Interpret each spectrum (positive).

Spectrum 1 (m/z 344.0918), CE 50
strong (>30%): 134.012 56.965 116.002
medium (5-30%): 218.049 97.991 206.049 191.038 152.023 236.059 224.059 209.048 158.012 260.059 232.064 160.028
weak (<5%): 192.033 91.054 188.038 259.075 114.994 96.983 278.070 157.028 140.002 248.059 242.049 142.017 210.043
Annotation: Reads as calcium adduct ion (CaC15H18N3O4+).

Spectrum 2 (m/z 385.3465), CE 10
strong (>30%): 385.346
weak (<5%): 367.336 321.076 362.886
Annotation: Best ion formula, uncertain: C27H45O+.
Assigned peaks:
367.336: C27H43+ (H2O lost)
385.346: C27H45O+ (precursor)
Structure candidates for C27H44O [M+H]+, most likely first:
Vitamin D3, C=C1CCC(O)CC1=CC=C1CCCC2(C)C1CCC2C(C)CCCC(C)C: 0.10
something else: 0.90

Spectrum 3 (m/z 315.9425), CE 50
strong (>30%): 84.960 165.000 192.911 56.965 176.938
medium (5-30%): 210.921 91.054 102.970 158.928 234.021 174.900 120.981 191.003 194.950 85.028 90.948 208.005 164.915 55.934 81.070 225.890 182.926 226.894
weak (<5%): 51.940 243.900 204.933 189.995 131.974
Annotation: Likely inorganic or metal-containing ion.

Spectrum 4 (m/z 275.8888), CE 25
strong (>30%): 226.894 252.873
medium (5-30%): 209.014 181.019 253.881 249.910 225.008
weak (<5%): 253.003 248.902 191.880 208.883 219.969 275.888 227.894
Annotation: Likely inorganic or metal-containing ion.

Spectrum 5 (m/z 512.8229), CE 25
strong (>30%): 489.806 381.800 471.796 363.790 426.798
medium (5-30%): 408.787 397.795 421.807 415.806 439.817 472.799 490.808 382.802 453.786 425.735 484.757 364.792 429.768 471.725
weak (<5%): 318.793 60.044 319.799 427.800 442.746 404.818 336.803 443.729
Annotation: Likely inorganic or metal-containing ion.

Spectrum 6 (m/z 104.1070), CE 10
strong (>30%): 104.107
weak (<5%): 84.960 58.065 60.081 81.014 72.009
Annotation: Best ion formula, uncertain: C5H14NO+.

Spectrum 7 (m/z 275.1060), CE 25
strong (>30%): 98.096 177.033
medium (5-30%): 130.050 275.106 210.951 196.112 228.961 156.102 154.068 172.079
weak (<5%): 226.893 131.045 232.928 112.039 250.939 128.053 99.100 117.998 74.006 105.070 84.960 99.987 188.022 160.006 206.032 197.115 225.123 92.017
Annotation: Best ion formula, uncertain: C11H19N2O4S+.
Assigned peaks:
98.096: C6H12N+
130.050: C5H8NO3+
131.045: C4H7N2O3+
154.068: C8H12NS+
156.102: C8H14NO2+
172.079: C8H14NOS+
177.033: C5H9N2O3S+ (C6H10O lost)
275.106: C11H19N2O4S+ (precursor)

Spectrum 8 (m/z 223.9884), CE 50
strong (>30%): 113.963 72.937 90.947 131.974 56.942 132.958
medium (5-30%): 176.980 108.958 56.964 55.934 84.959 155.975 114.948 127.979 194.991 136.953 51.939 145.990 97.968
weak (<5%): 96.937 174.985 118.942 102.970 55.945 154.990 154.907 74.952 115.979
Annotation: Likely inorganic or metal-containing ion.

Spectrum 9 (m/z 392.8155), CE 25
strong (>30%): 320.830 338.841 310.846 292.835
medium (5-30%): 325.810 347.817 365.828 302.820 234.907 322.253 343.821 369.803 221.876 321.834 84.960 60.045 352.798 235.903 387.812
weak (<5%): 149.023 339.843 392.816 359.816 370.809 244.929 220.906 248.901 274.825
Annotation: Likely inorganic or metal-containing ion.

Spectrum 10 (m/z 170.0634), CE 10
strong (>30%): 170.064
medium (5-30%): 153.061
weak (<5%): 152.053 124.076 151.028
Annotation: C8H12NOS+; most likely C8H11NOS as [M+H]+. No structure assigned.
Assigned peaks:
124.076: C7H10NO+ (CH2S lost)
152.053: C8H10NS+ (H2O lost)
153.061: C8H11NS+•
170.064: C8H12NOS+ (precursor)

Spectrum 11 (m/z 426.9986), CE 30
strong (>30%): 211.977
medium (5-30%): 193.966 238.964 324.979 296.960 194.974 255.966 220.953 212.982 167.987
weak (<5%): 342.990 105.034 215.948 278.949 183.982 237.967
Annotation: Likely inorganic or metal-containing ion.

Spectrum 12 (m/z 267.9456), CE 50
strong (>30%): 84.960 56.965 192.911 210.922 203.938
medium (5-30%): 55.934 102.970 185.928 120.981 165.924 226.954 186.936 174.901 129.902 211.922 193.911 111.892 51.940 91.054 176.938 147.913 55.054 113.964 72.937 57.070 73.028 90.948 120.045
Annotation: Likely inorganic or metal-containing ion.

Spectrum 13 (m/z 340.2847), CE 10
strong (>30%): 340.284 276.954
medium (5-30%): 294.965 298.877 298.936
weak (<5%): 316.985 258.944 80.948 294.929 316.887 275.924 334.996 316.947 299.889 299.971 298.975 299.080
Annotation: Best ion formula, uncertain: C20H38NO3+.

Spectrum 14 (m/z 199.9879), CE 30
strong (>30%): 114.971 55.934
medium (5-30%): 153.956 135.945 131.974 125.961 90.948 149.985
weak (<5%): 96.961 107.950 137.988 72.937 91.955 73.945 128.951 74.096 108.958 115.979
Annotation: Likely inorganic or metal-containing ion.

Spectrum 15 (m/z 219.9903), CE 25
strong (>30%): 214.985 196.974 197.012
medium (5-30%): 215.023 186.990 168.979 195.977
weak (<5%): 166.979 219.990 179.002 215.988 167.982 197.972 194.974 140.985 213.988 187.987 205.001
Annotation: Likely inorganic or metal-containing ion.

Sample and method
Species named by the depositors: Homo sapiens
Project: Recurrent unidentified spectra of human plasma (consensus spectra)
